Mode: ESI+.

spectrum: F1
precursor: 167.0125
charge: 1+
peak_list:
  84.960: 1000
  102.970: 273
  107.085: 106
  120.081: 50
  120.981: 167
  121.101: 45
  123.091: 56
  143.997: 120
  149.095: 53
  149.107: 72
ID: Reads as inorganic or metal-containing ion. Eluted at 1.9 min.

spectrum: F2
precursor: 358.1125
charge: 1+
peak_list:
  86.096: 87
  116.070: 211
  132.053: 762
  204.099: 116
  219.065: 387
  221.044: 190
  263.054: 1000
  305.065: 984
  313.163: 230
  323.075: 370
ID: Tentative composition C15H20NO9+. A better scan would help confirm this. Eluted at 1.5 min.
Fragment ions: 219.065 C12H11O4+; 221.044 C11H9O5+; 263.054 C13H11O6+; 305.065 C15H13O7+; 323.075 C15H15O8+

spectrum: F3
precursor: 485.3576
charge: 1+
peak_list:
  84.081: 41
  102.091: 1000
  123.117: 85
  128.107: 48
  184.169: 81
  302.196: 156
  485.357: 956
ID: [M+H]+ of C26H48N2O6, probably CC1(C)CC(OC(=O)CCC(=O)OC2CC(C)(C)N(CCO)C(C)(C)C2)CC(C)(C)N1CCO. Likely class: Piperidines. Eluted at 1.8 min.
Fragment ions: 84.081 C5H10N+ tetrahydropyridinium (piperidine type); 102.091 C5H12NO+; 123.117 C9H15+; 128.107 C7H14NO+; 184.169 C11H22NO+ (piece *C1CC(C)(C)N(CCO)C(C)(C)C1); 302.196 C15H28NO5+ (piece *OC(=O)CCC(=O)OC1CC(C)(C)N(CCO)C(C)(C)C1); 485.357 precursor
Chance of each structure for C26H48N2O6 [M+H]+: CC1(C)CC(OC(=O)CCC(=O)OC2CC(C)(C)N(CCO)C(C)(C)C2)CC(C)(C)N1CCO 0.72; CCON1C(C)(C)CC(OC(=O)CCC(=O)OC2CC(C)(C)N(OCC)C(C)(C)C2)CC1(C)C 0.04; something else 0.24

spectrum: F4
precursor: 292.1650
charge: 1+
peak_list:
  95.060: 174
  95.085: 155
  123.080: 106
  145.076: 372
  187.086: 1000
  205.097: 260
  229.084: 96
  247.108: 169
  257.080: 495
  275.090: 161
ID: Composition C15H22N3O3+; not identified further. A better scan would help confirm this. Eluted at 1.8 min.
Fragment ions: 95.060 C5H7N2+; 95.085 C7H11+; 123.080 C8H11O+; 145.076 C9H9N2+; 187.086 C11H11N2O+; 205.097 C11H13N2O2+; 247.108 C13H15N2O3+

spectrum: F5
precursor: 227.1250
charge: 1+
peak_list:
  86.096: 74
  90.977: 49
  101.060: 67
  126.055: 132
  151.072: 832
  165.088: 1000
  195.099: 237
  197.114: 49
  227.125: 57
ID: Tentative composition C10H20NaO4+. The call may need more than this one scan. Eluted at 1.8 min.
Fragment ions: 101.060 C5H9O2+; 151.072 C7H12NaO2+; 165.088 C8H14NaO2+; 195.099 C9H16NaO3+; 197.114 C9H18NaO3+; 227.125 precursor

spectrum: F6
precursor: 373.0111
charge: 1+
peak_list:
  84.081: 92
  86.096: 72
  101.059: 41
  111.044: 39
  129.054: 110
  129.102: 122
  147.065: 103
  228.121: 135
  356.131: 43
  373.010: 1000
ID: Composition C13H16Cl2KN2O4+; not identified further. Likely class: Benzene and substituted derivatives. This ion alone may not settle the call. Eluted at 1.7 min.
Fragment ions: 84.081 C5H10N+; 86.096 C5H12N+; 101.059 C5H9O2+; 111.044 C6H7O2+; 129.054 C6H9O3+; 129.102 C6H13N2O+; 147.065 C6H11O4+; 373.010 precursor

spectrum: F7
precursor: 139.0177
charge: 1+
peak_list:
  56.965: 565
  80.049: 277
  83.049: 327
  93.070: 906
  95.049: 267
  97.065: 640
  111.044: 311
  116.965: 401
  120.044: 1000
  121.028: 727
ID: No confident match or formula. Eluted at 1.6 min.

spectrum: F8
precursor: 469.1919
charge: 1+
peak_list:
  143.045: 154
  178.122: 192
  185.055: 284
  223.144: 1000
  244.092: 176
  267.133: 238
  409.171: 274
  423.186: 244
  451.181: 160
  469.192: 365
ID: Ion C20H29N4O9+, likely [M+H]+ of C20H28N4O9; structure open. Eluted at 1.4 min.
Fragment ions: 143.045 C5H7N2O3+; 178.122 C11H16NO+; 185.055 C7H9N2O4+; 223.144 C12H19N2O2+; 244.092 C9H14N3O5+; 267.133 C13H19N2O4+; 409.171 C18H25N4O7+; 423.186 C19H27N4O7+; 451.181 C20H27N4O8+; 469.192 precursor

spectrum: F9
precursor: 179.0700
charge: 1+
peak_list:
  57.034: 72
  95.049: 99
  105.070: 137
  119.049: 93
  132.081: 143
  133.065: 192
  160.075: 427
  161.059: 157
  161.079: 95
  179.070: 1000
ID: Ion C10H11O3+, likely [M+H]+ of C10H10O3; structure open. Eluted at 1.8 min.

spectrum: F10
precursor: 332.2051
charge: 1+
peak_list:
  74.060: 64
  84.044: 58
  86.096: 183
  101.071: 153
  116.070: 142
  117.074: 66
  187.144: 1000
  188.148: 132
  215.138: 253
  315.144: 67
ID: Tentative composition C16H30NO6+. A better scan would help confirm this. Much of the strong signal is not assigned to this ion. Eluted at 1.7 min.

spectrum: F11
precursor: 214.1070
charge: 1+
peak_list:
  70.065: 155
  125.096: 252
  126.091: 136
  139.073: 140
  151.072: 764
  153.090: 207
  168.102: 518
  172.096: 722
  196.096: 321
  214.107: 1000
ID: Composition C10H16NO4+; not identified further. Eluted at 1.6 min.
Fragment ions: 70.065 C4H8N+; 125.096 C8H13O+; 126.091 C7H12NO+; 153.090 C9H13O2+; 168.102 C9H14NO2+; 172.096 C8H14NO3+; 196.096 C10H14NO3+; 214.107 precursor

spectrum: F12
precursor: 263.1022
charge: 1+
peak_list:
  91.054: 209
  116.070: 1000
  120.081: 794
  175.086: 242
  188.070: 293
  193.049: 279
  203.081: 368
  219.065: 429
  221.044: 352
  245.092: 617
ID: Tentatively O=C(O)CC1NC(=O)C(Cc2ccccc2)NC1=O or a related isomer (C13H14N2O4, [M+H]+). Likely class: Carboxylic acids and derivatives. Eluted at 1.7 min.
Fragment ions: 91.054 C7H7+; 116.070 C5H10NO2+; 120.081 C8H10N+; 175.086 C10H11N2O+; 188.070 C11H10NO2+; 193.049 C10H9O4+; 203.081 C11H11N2O2+; 219.065 C12H11O4+; 245.092 C13H13N2O3+
Chance of each structure for C13H14N2O4 [M+H]+: O=C(O)CC1NC(=O)C(Cc2ccccc2)NC1=O 0.60; 6-amino-3-benzyl-1,4-oxazocane-2,5,8-trione, NC1CC(=O)OC(=O)C(Cc2ccccc2)NC1=O 0.06; something else 0.34

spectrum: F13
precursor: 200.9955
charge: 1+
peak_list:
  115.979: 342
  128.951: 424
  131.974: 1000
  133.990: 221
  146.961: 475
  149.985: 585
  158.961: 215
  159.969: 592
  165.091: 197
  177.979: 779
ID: Reads as inorganic or metal-containing ion. Eluted at 1.8 min.

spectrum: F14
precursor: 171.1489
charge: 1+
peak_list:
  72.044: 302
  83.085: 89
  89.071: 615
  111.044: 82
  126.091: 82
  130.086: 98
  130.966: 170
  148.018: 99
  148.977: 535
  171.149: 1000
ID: Tentatively 3-Cyclohexyl-1,1-dimethylurea, CN(C)C(=O)NC1CCCCC1 (C9H18N2O, [M+H]+). Eluted at 1.8 min.
Fragment ions: 72.044 C3H6NO+; 83.085 C6H11+; 89.071 C3H9N2O+; 126.091 C7H12NO+; 171.149 precursor
Chance of each structure for C9H18N2O [M+H]+: 3-Cyclohexyl-1,1-dimethylurea, CN(C)C(=O)NC1CCCCC1 0.55; something else 0.45

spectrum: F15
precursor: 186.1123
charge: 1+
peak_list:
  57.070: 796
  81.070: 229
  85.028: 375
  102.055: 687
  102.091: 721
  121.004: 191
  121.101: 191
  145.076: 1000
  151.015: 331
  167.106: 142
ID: Composition C9H16NO3+; not identified further. Eluted at 1.7 min.
Fragment ions: 57.070 C4H9+; 81.070 C6H9+; 85.028 C4H5O2+; 102.055 C4H8NO2+; 102.091 C5H12NO+

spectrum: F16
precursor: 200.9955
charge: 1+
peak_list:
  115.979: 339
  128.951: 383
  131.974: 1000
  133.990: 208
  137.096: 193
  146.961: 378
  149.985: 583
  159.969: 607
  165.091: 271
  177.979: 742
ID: Reads as inorganic or metal-containing ion. Eluted at 1.4 min.

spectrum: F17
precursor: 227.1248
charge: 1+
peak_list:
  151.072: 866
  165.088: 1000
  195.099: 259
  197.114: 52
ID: Losses from the precursor: CH4O to 195.099. Ranked ion formulas (unconfirmed): C10H20NaO4+ 0.14. Eluted at 1.4 min.

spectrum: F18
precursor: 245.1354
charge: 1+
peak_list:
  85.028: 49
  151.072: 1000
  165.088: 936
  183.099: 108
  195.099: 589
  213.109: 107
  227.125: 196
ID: Tentative composition C8H17N6O3+. Eluted at 1.4 min.
Fragment ions: 85.028 C4H5O2+; 165.088 C6H9N6+; 183.099 C6H11N6O+; 195.099 C7H11N6O+; 213.109 C7H13N6O2+; 227.125 C8H15N6O2+
Chance of each structure for C8H16N6O3 [M+H]+: COCNc1nc(NCO)nc(NCOC)n1 0.30; COCN(COC)c1nc(N)nc(NCO)n1 0.18; something else 0.52

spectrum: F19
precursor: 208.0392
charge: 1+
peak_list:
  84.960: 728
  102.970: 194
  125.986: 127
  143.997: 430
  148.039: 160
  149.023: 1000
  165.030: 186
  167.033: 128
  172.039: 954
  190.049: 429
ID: Reads as calcium adduct ion (CaC7H10N3O2+). Eluted at 1.7 min.

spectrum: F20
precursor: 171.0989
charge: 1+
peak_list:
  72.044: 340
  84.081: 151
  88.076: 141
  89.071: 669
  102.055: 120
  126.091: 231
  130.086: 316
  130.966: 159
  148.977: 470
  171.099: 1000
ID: Tentative composition C12H12N+. The selected precursor is its M+1 isotope peak. Eluted at 1.7 min.

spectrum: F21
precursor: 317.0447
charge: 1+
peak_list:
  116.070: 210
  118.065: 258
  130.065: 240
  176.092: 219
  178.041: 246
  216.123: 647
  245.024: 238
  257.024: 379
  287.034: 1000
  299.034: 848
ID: Ion C13H15Cl2N2O3+, likely [M+H]+ of C13H14Cl2N2O3; structure open. Eluted at 1.6 min.
Fragment ions: 116.070 C5H10NO2+; 118.065 C8H8N+; 130.065 C9H8N+; 178.041 C10H9ClN+; 245.024 C10H11Cl2N2O+; 257.024 C11H11Cl2N2O+; 287.034 C12H13Cl2N2O2+; 299.034 C13H13Cl2N2O2+

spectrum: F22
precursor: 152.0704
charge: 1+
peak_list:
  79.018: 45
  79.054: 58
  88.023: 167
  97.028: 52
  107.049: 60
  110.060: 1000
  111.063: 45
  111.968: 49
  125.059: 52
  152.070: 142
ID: Tentatively Acetaminophen, CC(=O)Nc1ccc(O)cc1 (C8H9NO2, [M+H]+). Eluted at 1.8 min.
Fragment ions: 79.018 C5H3O+; 79.054 C6H7+; 97.028 C5H5O2+; 107.049 C7H7O+; 110.060 C6H8NO+; 125.059 C7H9O2+; 152.070 precursor
Chance of each structure for C8H9NO2 [M+H]+: Acetaminophen, CC(=O)Nc1ccc(O)cc1 0.50; 3-Acetamidophenol, CC(=O)Nc1cccc(O)c1 0.13; N-(6-oxocyclohexa-1,4-dien-1-yl)acetamide, CC(=O)NC1=CCC=CC1=O 0.03; something else 0.34

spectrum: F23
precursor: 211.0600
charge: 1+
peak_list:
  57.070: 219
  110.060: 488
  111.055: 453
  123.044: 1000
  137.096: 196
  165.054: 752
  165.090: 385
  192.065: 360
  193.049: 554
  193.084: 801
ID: Losses from the precursor: H2O to 193.049, CH2O2 to 165.054. By mass alone: 123.044 C7H7O2+, 57.070 C4H9+. Eluted at 1.8 min.

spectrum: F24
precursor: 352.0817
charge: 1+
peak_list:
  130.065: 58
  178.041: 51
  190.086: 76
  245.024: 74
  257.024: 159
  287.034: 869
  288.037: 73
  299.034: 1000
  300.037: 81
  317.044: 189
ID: Tentatively CC(=O)Nc1ccc(C(O)C(CO)NC(=O)C(Cl)Cl)cc1 (C13H16Cl2N2O4, [M+NH4]+). Likely class: Benzene and substituted derivatives. Eluted at 1.7 min.
Fragment ions: 130.065 C9H8N+; 178.041 C10H9ClN+; 190.086 C11H12NO2+; 245.024 C10H11Cl2N2O+; 257.024 C11H11Cl2N2O+; 287.034 C12H13Cl2N2O2+; 299.034 C13H13Cl2N2O2+; 317.044 C13H15Cl2N2O3+
Chance of each structure for C13H16Cl2N2O4 [M+NH4]+: CC(=O)Nc1ccc(C(O)C(CO)NC(=O)C(Cl)Cl)cc1 0.67; CC(=O)Nc1cccc(C(O)C(CO)NC(=O)C(Cl)Cl)c1 (in silico) 0.03; something else 0.30

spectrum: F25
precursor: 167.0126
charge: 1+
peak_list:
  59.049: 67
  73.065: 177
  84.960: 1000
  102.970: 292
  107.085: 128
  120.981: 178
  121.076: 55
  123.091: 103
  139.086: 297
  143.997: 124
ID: Reads as inorganic or metal-containing ion. A better scan would help confirm this. Eluted at 1.5 min.

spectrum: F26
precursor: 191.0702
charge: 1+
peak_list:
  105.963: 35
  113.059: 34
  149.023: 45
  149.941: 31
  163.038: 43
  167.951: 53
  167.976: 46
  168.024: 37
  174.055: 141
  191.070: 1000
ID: Losses from the precursor: C2H4 to 163.038, C3H6 to 149.023. By mass alone: 113.059 C6H9O2+. Eluted at 1.9 min.

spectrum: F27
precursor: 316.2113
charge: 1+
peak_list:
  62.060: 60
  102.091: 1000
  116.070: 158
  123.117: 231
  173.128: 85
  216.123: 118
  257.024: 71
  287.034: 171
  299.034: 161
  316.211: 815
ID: Tentatively COC(=O)CCC(=O)OCCN1C(C)(C)CC(O)CC1(C)C or a related isomer (C16H29NO5, [M+H]+). Eluted at 1.9 min.
Fragment ions: 62.060 C2H8NO+; 102.091 C5H12NO+; 116.070 C5H10NO2+; 123.117 C9H15+; 216.123 C10H18NO4+; 316.211 precursor
Chance of each structure for C16H29NO5 [M+H]+: COC(=O)CCC(=O)OCCN1C(C)(C)CC(O)CC1(C)C 0.12; C=C(CC(=O)OC)OOCCN1C(C)(C)CC(O)CC1(C)C 0.03; something else 0.85

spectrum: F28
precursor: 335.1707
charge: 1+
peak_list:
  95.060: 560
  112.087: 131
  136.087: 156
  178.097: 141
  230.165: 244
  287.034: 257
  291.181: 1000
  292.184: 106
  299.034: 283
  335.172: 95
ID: Losses from the precursor: CO2 to 291.181. By mass alone: 136.087 C7H10N3+, 112.087 C5H10N3+, 95.060 C5H7N2+. Ranked ion formulas (unconfirmed): C16H23N4O4+ 0.19. Eluted at 1.9 min.

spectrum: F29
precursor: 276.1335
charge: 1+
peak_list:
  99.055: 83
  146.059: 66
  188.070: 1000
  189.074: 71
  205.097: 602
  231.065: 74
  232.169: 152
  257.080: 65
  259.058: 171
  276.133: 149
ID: Likely Alanyl-tryptophan, CC(N)C(=O)NC(Cc1c[nH]c2ccccc12)C(=O)O or a close isomer (C14H17N3O3, [M+H]+). Likely class: Carboxylic acids and derivatives. Eluted at 1.7 min.
Fragment ions: 99.055 C4H7N2O+; 146.059 C9H8NO+; 188.070 C11H10NO2+; 205.097 C11H13N2O2+; 276.133 precursor
Chance of each structure for C14H17N3O3 [M+H]+: Alanyl-tryptophan, CC(N)C(=O)NC(Cc1c[nH]c2ccccc12)C(=O)O 0.71; something else 0.29

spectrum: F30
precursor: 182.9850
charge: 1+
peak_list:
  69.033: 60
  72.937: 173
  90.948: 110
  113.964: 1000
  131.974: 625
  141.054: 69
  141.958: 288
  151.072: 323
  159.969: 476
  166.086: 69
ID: Reads as inorganic or metal-containing ion. Eluted at 1.5 min.

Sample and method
Sample origin: Alternaria
Acquired on: Q Exactive
Preparation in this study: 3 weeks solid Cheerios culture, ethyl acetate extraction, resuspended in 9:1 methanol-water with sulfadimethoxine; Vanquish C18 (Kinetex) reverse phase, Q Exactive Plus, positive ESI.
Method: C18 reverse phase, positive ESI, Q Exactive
Time: 3 weeks
Material: fungal culture extract
Extract: ethyl acetate
Data set: Chemical and Genetic Fungal Diversity
